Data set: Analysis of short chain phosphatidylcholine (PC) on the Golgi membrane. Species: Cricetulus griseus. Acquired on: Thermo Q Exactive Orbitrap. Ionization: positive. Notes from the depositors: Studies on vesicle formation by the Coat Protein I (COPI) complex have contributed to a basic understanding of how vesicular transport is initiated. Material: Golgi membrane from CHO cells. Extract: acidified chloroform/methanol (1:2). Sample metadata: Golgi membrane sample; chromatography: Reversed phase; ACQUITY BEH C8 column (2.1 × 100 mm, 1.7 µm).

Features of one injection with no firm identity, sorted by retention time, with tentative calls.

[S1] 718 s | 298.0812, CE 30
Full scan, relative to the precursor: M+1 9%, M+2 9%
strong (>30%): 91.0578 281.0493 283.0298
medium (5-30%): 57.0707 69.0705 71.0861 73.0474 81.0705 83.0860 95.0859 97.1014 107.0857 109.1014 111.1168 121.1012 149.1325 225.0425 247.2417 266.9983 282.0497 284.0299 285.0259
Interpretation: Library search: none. No confident formula. Fragments with one fitting formula: 97.1014 C7H13+, 83.0860 C6H11+, 69.0705 C5H9+.

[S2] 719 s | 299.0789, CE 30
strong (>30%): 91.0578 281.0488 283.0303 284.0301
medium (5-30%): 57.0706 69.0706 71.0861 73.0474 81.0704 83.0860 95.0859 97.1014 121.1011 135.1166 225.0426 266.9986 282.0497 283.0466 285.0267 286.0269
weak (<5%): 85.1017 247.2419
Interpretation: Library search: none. No confident formula. Fragments with one fitting formula: 135.1166 C10H15+, 97.1014 C7H13+, 69.0706 C5H9+. The spectrum may be mixed.

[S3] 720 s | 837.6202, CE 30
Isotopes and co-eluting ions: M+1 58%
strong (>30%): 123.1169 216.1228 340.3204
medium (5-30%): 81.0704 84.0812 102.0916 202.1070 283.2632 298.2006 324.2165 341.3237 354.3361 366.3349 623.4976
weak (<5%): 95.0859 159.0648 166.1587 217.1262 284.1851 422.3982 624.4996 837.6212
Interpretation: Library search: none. No confident formula. Fragments with one fitting formula: 102.0916 C5H12NO+, 84.0812 C5H10N+, 81.0704 C6H9+.

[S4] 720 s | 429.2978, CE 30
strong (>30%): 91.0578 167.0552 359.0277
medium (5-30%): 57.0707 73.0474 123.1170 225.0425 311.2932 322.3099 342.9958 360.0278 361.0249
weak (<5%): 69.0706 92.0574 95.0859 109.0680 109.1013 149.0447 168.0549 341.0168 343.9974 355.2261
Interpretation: Ion formula C22H46KO5+; adduct and structure open. Another ion of the same compound would help confirm this. Some main peaks are unassigned, so the spectrum may be mixed. The spectrum may be mixed.

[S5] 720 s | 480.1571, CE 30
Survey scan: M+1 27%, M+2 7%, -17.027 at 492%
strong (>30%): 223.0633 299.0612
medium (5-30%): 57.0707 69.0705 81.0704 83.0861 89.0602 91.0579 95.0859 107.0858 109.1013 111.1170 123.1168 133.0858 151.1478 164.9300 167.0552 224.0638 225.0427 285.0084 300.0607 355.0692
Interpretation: Likely siloxane background ion. Confidence 0.95.

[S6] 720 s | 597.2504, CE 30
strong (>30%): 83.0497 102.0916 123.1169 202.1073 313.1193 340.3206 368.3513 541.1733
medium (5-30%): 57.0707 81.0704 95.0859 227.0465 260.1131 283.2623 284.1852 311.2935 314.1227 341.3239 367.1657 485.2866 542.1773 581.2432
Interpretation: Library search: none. No confident formula. Fragments with one fitting formula: 102.0916 C5H12NO+, 83.0497 C5H7O+, 81.0704 C6H9+. The spectrum may be mixed.

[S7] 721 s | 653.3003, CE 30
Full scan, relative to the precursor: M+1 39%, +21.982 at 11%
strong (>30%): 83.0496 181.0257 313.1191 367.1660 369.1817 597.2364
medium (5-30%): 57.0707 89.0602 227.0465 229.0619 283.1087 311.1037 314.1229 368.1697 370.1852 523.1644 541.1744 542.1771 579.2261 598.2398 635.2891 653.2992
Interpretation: Assigned ions: 541.1744 C25H35O9P2+, 367.1660 C12H33O8P2+, 229.0619 C10H14O4P+, 181.0257 C5H10O5P+, 83.0496 C5H7O+, 57.0707 C4H9+. Tentative composition C33H51O9P2+.

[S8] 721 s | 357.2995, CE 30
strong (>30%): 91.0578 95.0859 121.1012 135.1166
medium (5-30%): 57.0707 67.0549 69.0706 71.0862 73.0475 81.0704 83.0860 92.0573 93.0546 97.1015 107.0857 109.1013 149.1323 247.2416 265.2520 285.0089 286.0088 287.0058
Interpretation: Fragment formulas: 135.1166 C10H15+, 121.1012 C9H13+. Ion formula C21H41O4+; adduct and structure open. Likely class: Glycerolipids. Confidence 1.00. The spectrum may be mixed.
